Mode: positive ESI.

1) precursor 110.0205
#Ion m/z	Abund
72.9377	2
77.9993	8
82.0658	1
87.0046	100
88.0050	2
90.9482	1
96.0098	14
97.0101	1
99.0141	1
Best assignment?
Reads as magnesium adduct ion (MgC2H4N3O+). RT 320 s.

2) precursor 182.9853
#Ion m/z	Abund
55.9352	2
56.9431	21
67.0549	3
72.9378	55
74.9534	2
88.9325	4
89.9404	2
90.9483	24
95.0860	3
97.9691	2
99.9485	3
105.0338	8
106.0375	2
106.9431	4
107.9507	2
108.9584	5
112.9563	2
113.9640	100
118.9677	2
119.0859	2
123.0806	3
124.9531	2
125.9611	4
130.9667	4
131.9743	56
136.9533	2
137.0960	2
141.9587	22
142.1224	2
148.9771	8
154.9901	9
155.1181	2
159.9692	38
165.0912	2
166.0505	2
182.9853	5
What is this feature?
Reads as inorganic or metal-containing ion. RT 319 s.

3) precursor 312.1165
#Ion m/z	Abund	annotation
70.0659	12	C4H8N+
136.1404	1
171.0918	1
195.0916	10	C13H11N2+
196.0755	2
198.0366	3
203.0646	1
219.0564	1
219.0921	1
220.0668	1
221.1073	63	C15H13N2+
226.0315	1
227.0638	1
228.0479	2
243.0589	1
247.1227	4
264.1494	51
269.0739	1
312.1163	100	C17H18N3OS+ precursor
Best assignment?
Likely 6-piperazin-1-ylbenzo[b][1,4]benzothiazepine 11-oxide, O=S1c2ccccc2N=C(N2CCNCC2)c2ccccc21 (C17H17N3OS, [M+H]+). Likely class: Benzothiazepines. RT 318 s.
Ranked candidates for C17H17N3OS [M+H]+: 6-piperazin-1-ylbenzo[b][1,4]benzothiazepine 11-oxide, O=S1c2ccccc2N=C(N2CCNCC2)c2ccccc21 0.77 | not listed 0.23

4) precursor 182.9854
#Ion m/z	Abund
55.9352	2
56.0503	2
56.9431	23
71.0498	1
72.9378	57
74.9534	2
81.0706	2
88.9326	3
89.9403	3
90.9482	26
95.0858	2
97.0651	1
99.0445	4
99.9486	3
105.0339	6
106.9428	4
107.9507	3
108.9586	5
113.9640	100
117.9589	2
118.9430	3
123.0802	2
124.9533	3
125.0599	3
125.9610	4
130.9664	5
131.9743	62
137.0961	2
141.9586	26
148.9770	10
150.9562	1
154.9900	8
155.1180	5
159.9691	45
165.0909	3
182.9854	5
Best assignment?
Reads as inorganic or metal-containing ion. RT 313 s.

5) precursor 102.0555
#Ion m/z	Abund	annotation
56.0503	8	C3H6N+
56.9656	15
57.0343	13	C3H5O+
57.0707	2
58.0660	2
60.0452	11	C2H6NO+
61.0404	3
70.0134	1
74.0607	6	C3H8NO+
79.0185	8
84.0450	9	C4H6NO+
85.0290	100	C4H5O2+
87.0684	7
88.0238	5
97.0080	2
102.0554	23	C4H8NO2+ precursor
Which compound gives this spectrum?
Likely formula C4H7NO2 ([M+H]+, ion C4H8NO2+). RT 323 s.
Ranked candidates for C4H7NO2 [M+H]+: Acetoacetamide, CC(=O)CC(N)=O 0.27 | not listed 0.73

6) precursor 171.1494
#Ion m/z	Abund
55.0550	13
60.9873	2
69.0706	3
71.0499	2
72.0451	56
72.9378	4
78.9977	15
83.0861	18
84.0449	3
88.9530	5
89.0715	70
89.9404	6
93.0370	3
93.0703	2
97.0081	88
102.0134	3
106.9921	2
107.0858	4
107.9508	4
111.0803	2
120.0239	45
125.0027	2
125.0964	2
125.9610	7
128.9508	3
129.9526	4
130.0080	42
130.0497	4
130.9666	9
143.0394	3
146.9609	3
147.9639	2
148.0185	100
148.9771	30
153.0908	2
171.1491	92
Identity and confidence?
Likely formula C9H18N2O ([M+H]+, ion C9H19N2O+). Much of the strong signal is not assigned to this ion. RT 323 s.

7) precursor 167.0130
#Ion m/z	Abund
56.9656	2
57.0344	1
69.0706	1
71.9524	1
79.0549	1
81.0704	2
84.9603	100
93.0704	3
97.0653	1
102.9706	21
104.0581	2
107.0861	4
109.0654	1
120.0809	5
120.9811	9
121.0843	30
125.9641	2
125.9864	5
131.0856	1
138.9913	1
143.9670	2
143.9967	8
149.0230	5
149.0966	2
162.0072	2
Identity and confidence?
Reads as inorganic or metal-containing ion. This scan alone may not settle the call. RT 323 s.

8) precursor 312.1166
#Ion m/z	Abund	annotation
70.0660	5	C4H8N+
85.0765	1
86.0606	41	C4H8NO+
103.0699	1
153.1897	1
193.9618	1
194.0832	1
195.0922	6	C13H11N2+
198.0366	2
210.0369	14
221.1072	28	C15H13N2+
221.1278	2
226.0314	4
227.0636	12	C13H11N2S+
243.0585	1
253.0784	1
264.1493	24
269.0749	2	C15H13N2OS+
270.1054	1
280.7223	1
294.1051	3
302.1310	1
312.1161	100	C17H18N3OS+ precursor
Annotation?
[M+H]+ of C17H17N3OS; best candidate, uncertain: 6-piperazin-1-ylbenzo[b][1,4]benzothiazepine 11-oxide, O=S1c2ccccc2N=C(N2CCNCC2)c2ccccc21. Likely class: Benzothiazepines. RT 324 s.
Ranked candidates for C17H17N3OS [M+H]+: 6-piperazin-1-ylbenzo[b][1,4]benzothiazepine 11-oxide, O=S1c2ccccc2N=C(N2CCNCC2)c2ccccc21 0.54 | CC(=O)NCCN=C1Nc2ccccc2Sc2ccccc21 (in silico) 0.03 | not listed 0.43

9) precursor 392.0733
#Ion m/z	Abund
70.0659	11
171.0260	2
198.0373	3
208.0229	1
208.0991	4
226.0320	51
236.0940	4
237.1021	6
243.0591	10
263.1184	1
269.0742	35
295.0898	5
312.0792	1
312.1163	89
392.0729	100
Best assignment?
Likely formula C17H17N3O4S2 ([M+H]+, ion C17H18N3O4S2+). RT 314 s.

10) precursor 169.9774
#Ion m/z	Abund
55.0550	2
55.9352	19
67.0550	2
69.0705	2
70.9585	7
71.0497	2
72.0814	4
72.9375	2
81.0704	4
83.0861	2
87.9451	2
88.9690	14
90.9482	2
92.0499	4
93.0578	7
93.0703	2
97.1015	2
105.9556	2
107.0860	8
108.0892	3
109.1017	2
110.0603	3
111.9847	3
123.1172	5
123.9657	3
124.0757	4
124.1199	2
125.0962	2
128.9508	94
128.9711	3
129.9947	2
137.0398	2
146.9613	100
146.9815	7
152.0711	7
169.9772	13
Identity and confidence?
Reads as iron adduct ion (FeC4H6N2O2+). RT 321 s.

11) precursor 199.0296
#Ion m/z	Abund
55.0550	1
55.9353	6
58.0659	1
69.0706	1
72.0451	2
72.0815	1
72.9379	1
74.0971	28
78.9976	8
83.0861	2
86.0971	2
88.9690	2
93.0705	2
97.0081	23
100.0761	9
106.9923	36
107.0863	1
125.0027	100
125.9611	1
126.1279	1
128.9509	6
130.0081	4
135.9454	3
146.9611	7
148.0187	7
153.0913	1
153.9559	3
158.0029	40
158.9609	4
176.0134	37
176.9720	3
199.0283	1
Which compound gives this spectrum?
No formula scored well. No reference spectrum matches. RT 323 s.

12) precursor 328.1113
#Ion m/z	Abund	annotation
56.0501	1
72.0815	4	C4H10N+
85.0288	1
86.0607	4	C4H8NO+
93.0577	2
102.0554	59	C4H8NO2+
110.0604	1
152.0708	6	C8H10NO2+
176.0164	1
193.0431	1
195.0917	1
198.0364	1
209.0298	1
210.0372	35	C13H8NS+
211.0401	1
221.1075	5	C15H13N2+
223.1137	1
226.0322	4	C13H8NOS+
227.0635	16
237.1030	2
239.0636	3
242.0485	1
243.0584	2
250.8311	1
253.0793	3
262.1344	1
267.0582	10
269.0740	14
270.1032	1
280.1440	2
283.2626	2
284.0160	1
287.1002	2
292.0904	1
310.1009	4	C17H16N3OS+
328.1111	100	C17H18N3O2S+ precursor
Identity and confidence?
Best ion formula, uncertain: C17H18N3O2S+. This scan alone may not settle the call. RT 318 s.
Ranked candidates for C17H17N3O2S [M+H]+: CC(=O)NCCN=C1Nc2ccccc2S(=O)c2ccccc21 (in silico) 0.10 | not listed 0.90

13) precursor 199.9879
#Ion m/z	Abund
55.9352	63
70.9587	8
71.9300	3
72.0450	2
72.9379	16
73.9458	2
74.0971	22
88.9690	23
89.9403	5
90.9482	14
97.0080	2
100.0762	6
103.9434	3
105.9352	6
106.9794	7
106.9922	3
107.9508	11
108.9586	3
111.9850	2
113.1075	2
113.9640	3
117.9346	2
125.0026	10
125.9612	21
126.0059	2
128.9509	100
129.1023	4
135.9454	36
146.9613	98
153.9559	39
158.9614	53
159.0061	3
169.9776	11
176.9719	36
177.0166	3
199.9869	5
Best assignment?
Reads as inorganic or metal-containing ion. RT 318 s.

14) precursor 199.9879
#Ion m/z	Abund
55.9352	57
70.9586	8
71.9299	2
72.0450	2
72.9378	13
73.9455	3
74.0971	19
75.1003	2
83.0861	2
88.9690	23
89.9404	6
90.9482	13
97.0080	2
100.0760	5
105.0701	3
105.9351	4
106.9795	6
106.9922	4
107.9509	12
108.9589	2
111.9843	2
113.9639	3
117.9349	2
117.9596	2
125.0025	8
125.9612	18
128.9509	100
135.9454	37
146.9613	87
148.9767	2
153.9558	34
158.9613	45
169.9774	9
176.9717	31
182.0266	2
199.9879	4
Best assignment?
Reads as inorganic or metal-containing ion. RT 312 s.

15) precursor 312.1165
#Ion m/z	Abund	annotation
70.0659	8	C4H8N+
128.0623	1
171.0261	3	C11H7S+
198.0372	10	C12H8NS+
199.0212	1
203.0637	2	C11H11N2S+
208.0212	1
208.0995	4	C14H12N2+•
210.0782	1
211.0869	1
226.0320	23	C13H8NOS+
234.1138	1
236.0279	2
236.0944	11	C15H12N2O+•
237.1021	4
243.0586	5	C13H11N2OS+
262.1098	2
263.1179	1	C17H15N2O+
267.1797	1
269.0740	17
295.0897	3
312.1163	100	C17H18N3OS+ precursor
Annotation?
[M+H]+ of C17H17N3OS; best candidate, uncertain: 6-piperazin-1-ylbenzo[b][1,4]benzothiazepin-2-ol, Oc1ccc2c(c1)Sc1ccccc1C(N1CCNCC1)=N2. Likely class: Benzothiazepines. RT 312 s.
Ranked candidates for C17H17N3OS [M+H]+: 6-piperazin-1-ylbenzo[b][1,4]benzothiazepin-2-ol, Oc1ccc2c(c1)Sc1ccccc1C(N1CCNCC1)=N2 0.66 | 6-piperazin-1-ylbenzo[b][1,4]benzothiazepin-9-ol, Oc1ccc2c(c1)Sc1ccccc1N=C2N1CCNCC1 0.05 | not listed 0.29

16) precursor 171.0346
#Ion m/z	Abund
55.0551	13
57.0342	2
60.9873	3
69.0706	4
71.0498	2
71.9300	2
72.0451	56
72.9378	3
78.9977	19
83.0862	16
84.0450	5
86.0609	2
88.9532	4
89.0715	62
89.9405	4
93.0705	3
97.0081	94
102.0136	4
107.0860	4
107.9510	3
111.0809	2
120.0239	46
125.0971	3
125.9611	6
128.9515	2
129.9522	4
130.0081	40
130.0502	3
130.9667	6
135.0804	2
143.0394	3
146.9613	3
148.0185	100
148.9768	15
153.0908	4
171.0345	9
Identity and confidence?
Fragments with one fitting formula: 84.0450 C4H6NO+. No formula scored well. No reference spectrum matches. RT 322 s.

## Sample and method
Sample origin: Homo sapiens
Study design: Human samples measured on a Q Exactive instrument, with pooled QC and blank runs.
Sample metadata: method: Q Exactive
Project: data grenoble-08-06-2020-blabla
